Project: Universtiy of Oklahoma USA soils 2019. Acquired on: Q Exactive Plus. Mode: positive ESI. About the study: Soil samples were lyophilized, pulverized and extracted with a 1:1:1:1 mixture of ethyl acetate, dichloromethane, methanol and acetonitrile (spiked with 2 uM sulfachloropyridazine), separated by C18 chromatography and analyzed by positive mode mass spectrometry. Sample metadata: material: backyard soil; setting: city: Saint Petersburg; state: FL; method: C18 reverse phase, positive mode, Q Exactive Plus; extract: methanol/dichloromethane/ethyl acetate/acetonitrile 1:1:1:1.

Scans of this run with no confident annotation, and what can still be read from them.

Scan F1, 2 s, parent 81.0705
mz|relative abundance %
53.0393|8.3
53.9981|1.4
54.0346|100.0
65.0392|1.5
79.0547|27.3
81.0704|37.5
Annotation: Fragments with one fitting formula: 79.0547 C6H7+, 53.0393 C4H5+. No formula scored well. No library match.

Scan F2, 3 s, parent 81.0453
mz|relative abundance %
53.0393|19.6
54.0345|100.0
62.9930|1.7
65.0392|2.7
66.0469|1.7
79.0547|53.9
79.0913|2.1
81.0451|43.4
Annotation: Precursor loses HCN to 54.0345. Ion C4H5N2+, likely [M+H]+ of C4H4N2; structure open. Estimated probability 0.75.
Ranked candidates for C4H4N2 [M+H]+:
- Pyrazine, c1cnccn1: 0.15
- Pyrimidine, c1cncnc1: 0.15
- Pyridazine, c1ccnnc1: 0.05
- none of these: 0.65

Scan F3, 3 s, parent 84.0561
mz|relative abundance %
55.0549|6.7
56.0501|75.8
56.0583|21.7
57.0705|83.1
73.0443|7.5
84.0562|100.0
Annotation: Tentative composition C3H6N3+. A better scan would help confirm this.
